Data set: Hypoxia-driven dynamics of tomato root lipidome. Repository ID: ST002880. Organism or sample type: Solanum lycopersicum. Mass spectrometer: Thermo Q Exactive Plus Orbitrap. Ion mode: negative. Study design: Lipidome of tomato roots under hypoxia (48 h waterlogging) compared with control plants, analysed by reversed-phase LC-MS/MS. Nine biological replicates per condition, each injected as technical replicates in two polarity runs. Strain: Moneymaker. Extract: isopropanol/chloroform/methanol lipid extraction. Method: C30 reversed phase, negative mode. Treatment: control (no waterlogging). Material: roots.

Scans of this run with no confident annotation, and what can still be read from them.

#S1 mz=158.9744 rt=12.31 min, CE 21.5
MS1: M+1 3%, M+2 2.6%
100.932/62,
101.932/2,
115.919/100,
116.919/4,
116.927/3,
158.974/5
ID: Likely inorganic or metal-containing ion. (p = 0.80)

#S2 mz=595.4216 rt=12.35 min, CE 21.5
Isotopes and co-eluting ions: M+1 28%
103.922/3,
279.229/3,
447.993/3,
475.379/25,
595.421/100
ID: Tentative composition C34H59O8-. This scan alone may not settle the call. (p = 0.77).
Assigned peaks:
595.421 C34H59O8- (precursor)
475.379 C30H51O4-

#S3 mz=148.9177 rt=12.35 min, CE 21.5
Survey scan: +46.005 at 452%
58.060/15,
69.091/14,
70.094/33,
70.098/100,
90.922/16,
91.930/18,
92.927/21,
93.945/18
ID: Likely inorganic or metal-containing ion. (p = 0.80)

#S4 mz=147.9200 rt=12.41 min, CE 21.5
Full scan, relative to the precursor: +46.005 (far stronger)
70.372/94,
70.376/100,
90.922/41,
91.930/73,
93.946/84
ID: Likely inorganic or metal-containing ion. This scan alone may not settle the call. (p = 0.78)

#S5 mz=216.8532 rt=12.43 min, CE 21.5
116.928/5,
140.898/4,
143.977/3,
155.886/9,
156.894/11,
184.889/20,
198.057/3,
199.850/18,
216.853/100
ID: Likely inorganic or metal-containing ion. (p = 0.80)

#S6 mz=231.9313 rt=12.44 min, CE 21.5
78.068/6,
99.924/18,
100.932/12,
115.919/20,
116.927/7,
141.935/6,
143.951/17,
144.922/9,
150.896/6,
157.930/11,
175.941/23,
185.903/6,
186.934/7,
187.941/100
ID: Likely inorganic or metal-containing ion. (p = 0.80)

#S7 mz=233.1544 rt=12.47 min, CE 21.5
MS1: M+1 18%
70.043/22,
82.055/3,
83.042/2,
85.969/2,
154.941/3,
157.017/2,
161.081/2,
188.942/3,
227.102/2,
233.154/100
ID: Tentative composition C15H21O2-. (p = 0.62)

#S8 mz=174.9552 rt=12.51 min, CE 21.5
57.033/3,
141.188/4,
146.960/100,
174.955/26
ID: Likely inorganic or metal-containing ion. This scan alone may not settle the call. (p = 0.78)

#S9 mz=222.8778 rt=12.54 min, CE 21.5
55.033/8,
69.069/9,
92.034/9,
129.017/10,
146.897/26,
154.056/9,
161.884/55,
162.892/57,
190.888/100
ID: Likely inorganic or metal-containing ion. (p = 0.80)

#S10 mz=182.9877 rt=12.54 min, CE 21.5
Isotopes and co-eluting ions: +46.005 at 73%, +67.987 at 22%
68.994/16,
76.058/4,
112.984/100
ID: Likely inorganic or metal-containing ion. This scan alone may not settle the call. (p = 0.78)

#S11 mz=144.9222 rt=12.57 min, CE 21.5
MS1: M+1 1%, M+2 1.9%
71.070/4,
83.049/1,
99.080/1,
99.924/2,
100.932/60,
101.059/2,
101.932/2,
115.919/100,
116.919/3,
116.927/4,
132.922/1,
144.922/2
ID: Likely inorganic or metal-containing ion. (p = 0.80)

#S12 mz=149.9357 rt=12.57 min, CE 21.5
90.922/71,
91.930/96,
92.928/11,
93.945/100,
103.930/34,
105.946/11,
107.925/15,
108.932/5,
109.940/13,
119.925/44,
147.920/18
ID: Likely inorganic or metal-containing ion. (p = 0.80)

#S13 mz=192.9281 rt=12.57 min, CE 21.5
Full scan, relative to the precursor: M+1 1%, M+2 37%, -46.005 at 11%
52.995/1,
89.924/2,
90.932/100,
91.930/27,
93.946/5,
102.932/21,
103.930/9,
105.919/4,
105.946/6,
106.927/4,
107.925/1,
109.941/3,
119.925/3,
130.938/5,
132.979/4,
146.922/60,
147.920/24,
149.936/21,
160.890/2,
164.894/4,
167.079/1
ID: Likely inorganic or metal-containing ion. (p = 0.80)

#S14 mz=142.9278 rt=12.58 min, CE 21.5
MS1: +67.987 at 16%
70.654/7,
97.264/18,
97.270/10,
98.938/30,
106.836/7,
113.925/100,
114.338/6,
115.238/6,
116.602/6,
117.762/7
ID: Likely inorganic or metal-containing ion. This scan alone may not settle the call. (p = 0.78)

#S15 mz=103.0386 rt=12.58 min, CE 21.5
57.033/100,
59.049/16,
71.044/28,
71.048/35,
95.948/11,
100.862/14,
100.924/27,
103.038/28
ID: Losses from the precursor: CO2 to 59.049, CH2O2 to 57.033. Formula: undetermined. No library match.

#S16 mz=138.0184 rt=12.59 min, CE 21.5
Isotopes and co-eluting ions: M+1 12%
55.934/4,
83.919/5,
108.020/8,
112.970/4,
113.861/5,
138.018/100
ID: Likely inorganic or metal-containing ion. (p = 0.65)

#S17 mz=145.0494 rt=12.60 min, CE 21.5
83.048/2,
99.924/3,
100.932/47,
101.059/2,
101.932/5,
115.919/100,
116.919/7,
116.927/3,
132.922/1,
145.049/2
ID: Likely inorganic or metal-containing ion. (p = 0.80) The spectrum may be mixed.

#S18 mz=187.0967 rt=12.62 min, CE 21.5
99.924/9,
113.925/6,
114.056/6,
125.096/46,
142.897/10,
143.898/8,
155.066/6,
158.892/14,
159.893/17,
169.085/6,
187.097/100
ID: Losses from the precursor: H2O to 169.085. Formula: undetermined. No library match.

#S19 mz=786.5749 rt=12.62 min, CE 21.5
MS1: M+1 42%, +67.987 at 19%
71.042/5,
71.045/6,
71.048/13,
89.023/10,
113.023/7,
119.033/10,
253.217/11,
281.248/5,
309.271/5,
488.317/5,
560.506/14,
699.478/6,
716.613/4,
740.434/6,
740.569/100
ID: Ion formula C43H80NO11-; adduct and structure open. Likely class: Sphingolipids. This scan alone may not settle the call. (p = 0.93).
Assigned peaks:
740.569 C42H78NO9- (CH2O2 lost)
560.506 C36H66NO3-
281.248 C18H33O2-
253.217 C16H29O2-
